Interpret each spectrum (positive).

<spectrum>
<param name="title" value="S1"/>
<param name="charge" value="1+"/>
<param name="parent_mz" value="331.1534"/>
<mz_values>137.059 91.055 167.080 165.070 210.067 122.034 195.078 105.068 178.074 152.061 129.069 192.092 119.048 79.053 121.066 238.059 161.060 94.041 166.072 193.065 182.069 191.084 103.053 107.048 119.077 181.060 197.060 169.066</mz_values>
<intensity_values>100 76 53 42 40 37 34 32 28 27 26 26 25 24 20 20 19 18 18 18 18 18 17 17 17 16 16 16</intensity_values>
<annotation>"C8H9O2+" "C7H7+" "" "C13H9+" "" "" "C14H11O+" "C8H9+" "" "" "" "" "C8H7O+" "C6H7+" "" "" "C10H9O2+" "" "" "" "" "" "C8H7+" "C7H7O+" "" "" "C13H9O2+" ""</annotation>
</spectrum>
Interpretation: Ion C19H23O5+, likely [M+H]+ of C19H22O5; structure open. (p = 0.79). It comes off at 427 s.

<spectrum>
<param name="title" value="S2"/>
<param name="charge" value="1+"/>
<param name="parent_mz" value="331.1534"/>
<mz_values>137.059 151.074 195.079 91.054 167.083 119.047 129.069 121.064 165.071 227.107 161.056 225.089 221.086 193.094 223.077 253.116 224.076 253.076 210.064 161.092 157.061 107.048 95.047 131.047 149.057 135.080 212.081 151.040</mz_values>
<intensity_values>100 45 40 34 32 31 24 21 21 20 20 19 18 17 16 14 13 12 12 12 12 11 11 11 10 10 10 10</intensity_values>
<annotation>"C8H9O2+" "C9H11O2+" "C14H11O+" "C7H7+" "" "" "" "C8H9O+" "" "C15H15O2+" "" "C15H13O2+" "" "" "" "" "" "" "" "" "" "C7H7O+" "" "C9H7O+" "" "C9H11O+" "" ""</annotation>
</spectrum>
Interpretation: Ion C19H23O5+, likely [M+H]+ of C19H22O5; structure open. (p = 0.79). It comes off at 429 s.

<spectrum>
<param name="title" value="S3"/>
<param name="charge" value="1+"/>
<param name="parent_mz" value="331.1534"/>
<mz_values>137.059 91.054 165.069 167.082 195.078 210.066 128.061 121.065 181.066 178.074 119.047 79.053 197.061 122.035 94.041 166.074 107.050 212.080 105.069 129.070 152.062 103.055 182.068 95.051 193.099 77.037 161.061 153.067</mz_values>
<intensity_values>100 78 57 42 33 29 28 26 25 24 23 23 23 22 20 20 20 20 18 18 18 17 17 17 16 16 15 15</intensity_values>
<annotation>"C8H9O2+" "C7H7+" "C13H9+" "" "C14H11O+" "" "" "C8H9O+" "" "" "" "C6H7+" "C13H9O2+" "" "" "" "C7H7O+" "" "C8H9+" "" "" "C8H7+" "" "" "C15H13+" "C6H5+" "" ""</annotation>
</spectrum>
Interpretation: Ion C19H23O5+, likely [M+H]+ of C19H22O5; structure open. (p = 0.80). It comes off at 429 s.

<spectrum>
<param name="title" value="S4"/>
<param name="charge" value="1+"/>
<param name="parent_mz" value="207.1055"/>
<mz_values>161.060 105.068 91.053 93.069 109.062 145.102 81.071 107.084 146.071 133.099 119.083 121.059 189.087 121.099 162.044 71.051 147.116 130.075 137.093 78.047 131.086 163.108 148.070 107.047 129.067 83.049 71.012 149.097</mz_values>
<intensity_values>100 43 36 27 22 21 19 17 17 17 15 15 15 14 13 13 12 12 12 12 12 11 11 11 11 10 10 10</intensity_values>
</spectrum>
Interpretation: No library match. Formula: undetermined. Fragments with one fitting formula: 147.116 C11H15+. It comes off at 430 s.

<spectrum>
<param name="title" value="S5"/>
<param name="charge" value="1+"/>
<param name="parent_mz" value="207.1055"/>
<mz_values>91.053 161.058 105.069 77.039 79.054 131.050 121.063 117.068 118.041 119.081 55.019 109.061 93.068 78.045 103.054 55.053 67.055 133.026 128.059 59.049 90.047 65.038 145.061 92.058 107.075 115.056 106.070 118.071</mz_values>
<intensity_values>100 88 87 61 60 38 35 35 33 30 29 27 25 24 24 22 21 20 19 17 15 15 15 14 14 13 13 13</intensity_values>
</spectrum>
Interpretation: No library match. Formula: undetermined. Fragments with one fitting formula: 59.049 C3H7O+, 55.053 C4H7+. It comes off at 430 s.

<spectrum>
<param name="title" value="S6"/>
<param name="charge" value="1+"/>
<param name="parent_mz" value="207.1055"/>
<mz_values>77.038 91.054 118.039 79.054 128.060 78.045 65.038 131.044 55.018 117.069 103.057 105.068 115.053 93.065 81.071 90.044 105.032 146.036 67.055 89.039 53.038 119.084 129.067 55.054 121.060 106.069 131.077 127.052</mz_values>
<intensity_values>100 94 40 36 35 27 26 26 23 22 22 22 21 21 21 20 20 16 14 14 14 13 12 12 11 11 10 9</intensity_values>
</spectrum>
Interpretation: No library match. Formula: undetermined. Fragments with one fitting formula: 55.054 C4H7+. It comes off at 430 s.

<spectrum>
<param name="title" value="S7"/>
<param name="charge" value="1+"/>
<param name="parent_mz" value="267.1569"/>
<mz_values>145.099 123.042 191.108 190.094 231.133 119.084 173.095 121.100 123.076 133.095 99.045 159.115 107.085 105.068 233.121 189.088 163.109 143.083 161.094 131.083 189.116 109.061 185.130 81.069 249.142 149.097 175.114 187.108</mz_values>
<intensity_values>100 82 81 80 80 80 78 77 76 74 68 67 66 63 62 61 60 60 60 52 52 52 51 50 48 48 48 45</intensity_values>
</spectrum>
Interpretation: Composition C15H23O4+; not identified further. It comes off at 431 s.

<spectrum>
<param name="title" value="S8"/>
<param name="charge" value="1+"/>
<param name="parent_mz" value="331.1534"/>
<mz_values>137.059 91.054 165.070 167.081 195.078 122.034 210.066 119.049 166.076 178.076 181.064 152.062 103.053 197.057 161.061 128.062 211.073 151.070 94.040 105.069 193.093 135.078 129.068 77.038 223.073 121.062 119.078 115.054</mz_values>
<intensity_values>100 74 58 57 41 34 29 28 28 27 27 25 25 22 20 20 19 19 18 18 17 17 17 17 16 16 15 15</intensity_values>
<annotation>"C8H9O2+" "C7H7+" "C13H9+" "" "C14H11O+" "" "" "C8H7O+" "" "" "C13H9O+" "" "C8H7+" "C13H9O2+" "" "" "C14H11O2+" "" "" "C8H9+" "" "" "" "C6H5+" "" "" "" "C9H7+"</annotation>
</spectrum>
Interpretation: Ion C19H23O5+, likely [M+H]+ of C19H22O5; structure open. (p = 0.80). It comes off at 435 s.

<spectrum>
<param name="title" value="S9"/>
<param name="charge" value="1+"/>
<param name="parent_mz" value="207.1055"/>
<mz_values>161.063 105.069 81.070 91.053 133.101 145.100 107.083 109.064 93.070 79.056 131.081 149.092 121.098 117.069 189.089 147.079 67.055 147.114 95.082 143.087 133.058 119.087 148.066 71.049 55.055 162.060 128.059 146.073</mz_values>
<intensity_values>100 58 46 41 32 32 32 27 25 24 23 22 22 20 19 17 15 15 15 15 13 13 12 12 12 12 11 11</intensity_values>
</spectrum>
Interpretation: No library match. Formula: undetermined. Losses from the precursor: C2H6O to 161.063. Fragments with one fitting formula: 55.055 C4H7+. It comes off at 437 s.

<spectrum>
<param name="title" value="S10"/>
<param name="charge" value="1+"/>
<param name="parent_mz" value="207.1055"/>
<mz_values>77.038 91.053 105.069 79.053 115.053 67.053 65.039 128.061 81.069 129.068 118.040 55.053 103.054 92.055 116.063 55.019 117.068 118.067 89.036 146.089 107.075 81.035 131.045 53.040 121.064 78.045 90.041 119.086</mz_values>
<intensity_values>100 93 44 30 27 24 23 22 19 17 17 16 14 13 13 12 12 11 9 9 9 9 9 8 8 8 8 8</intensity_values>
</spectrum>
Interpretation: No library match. Formula: undetermined. Fragments with one fitting formula: 55.053 C4H7+. It comes off at 438 s.

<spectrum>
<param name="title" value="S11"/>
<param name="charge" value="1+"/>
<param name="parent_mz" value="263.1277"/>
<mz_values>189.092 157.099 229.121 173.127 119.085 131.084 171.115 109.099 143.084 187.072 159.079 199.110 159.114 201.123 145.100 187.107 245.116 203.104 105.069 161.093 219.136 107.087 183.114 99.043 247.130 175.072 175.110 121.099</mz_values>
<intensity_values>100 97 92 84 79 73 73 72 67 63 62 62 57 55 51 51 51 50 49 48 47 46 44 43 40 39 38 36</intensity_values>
<annotation>"" "C12H13+" "" "" "C9H11+" "" "C13H15+" "C8H13+" "C11H11+" "" "C11H11O+" "C14H15O+" "" "" "" "" "C15H17O3+" "C13H15O2+" "C8H9+" "" "C14H19O2+" "" "" "C5H7O2+" "" "" "C12H15O+" ""</annotation>
</spectrum>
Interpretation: Composition C15H19O4+; not identified further. (p = 1.00). It comes off at 441 s.

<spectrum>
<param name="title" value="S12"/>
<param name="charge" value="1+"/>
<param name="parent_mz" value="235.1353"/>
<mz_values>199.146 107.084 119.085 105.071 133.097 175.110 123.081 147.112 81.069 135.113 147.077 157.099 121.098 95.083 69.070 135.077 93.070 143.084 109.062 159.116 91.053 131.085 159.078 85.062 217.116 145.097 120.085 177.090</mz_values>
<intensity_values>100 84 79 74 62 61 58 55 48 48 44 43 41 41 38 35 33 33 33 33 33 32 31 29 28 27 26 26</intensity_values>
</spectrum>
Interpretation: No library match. Formula: undetermined. Fragments with one fitting formula: 69.070 C5H9+. It comes off at 442 s.

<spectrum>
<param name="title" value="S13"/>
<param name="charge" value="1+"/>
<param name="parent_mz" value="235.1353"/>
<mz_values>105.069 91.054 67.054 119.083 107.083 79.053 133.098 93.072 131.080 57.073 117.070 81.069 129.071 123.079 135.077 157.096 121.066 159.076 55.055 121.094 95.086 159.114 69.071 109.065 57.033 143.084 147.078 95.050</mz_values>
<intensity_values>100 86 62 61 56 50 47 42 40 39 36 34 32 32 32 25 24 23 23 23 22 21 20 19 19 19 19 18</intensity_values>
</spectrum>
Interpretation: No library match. Tentative formulas, best first: C11H23O3S+ (score 0.20, explains 52%). Fragments with one fitting formula: 95.050 C6H7O+, 57.033 C3H5O+, 55.055 C4H7+. It comes off at 442 s.

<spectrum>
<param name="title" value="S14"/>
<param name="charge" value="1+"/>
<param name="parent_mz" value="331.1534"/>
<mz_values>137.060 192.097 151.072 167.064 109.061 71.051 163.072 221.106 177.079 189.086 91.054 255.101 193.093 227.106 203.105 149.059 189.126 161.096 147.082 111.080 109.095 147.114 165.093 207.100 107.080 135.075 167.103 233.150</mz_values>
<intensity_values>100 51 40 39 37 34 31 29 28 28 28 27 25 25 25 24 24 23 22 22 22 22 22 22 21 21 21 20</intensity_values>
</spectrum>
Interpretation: Tentative composition C19H23O5+. Much of the strong signal is not assigned to this ion. It comes off at 443 s.

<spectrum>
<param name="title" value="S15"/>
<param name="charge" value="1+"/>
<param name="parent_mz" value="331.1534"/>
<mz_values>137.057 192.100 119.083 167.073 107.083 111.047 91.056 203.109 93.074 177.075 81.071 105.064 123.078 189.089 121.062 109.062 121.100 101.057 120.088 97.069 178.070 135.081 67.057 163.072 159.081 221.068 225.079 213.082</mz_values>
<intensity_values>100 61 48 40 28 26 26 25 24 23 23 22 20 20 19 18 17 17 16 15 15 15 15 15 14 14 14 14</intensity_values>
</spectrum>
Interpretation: Ion C19H23O5+, likely [M+H]+ of C19H22O5; structure open. Much of the strong signal is not assigned to this ion. It comes off at 443 s.

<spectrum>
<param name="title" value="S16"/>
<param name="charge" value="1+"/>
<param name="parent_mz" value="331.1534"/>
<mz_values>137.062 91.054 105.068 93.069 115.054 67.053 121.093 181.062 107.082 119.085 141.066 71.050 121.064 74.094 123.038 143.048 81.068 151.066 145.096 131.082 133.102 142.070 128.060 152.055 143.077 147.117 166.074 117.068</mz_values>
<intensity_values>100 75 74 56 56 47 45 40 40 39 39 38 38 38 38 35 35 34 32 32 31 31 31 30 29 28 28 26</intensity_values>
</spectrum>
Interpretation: Ion C19H23O5+, likely [M+H]+ of C19H22O5; structure open. Much of the strong signal is not assigned to this ion. It comes off at 444 s.

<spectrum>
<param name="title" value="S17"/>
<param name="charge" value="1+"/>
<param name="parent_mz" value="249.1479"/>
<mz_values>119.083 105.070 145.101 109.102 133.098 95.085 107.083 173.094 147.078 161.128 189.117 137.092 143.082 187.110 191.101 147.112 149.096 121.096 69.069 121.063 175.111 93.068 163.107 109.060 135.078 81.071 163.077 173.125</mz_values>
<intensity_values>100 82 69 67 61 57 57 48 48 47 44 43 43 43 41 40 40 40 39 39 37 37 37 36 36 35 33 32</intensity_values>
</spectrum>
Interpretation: Ion C15H21O3+, likely [M+H]+ of C15H20O3; structure open. Much of the strong signal is not assigned to this ion. It comes off at 446 s.

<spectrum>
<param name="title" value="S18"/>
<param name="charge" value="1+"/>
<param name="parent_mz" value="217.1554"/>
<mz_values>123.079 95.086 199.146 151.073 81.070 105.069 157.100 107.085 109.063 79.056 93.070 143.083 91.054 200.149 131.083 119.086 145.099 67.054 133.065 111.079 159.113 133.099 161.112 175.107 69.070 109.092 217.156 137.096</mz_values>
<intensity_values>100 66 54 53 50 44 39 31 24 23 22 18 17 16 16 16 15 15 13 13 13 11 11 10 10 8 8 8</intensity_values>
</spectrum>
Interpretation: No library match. Tentative formulas, best first: C13H22NaO+ (score 0.14, explains 76%). Losses from the precursor: H2O to 199.146. Fragments with one fitting formula: 107.085 C8H11+, 95.086 C7H11+, 93.070 C7H9+, 81.070 C6H9+, 69.070 C5H9+, 67.054 C5H7+. It comes off at 447 s.

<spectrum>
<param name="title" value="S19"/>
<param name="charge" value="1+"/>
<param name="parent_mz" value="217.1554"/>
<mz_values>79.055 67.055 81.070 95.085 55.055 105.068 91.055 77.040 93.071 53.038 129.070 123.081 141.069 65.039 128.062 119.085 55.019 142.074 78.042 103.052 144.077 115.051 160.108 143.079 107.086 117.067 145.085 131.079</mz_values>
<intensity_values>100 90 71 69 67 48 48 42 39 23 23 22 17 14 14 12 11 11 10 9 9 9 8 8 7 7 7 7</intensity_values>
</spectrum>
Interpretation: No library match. Tentative formulas, best first: C10H21N2O3+ (score 0.10, explains 83%). Fragments with one fitting formula: 123.081 C8H11O+, 107.086 C8H11+, 81.070 C6H9+, 79.055 C6H7+, 67.055 C5H7+, 65.039 C5H5+, 55.055 C4H7+, 55.019 C3H3O+, 53.038 C4H5+. It comes off at 448 s.

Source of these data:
Sample origin: Sarcandra hainanensis
Mass spectrometer: 6520B Q-TOF LC/MS
Material: plant extract
Title: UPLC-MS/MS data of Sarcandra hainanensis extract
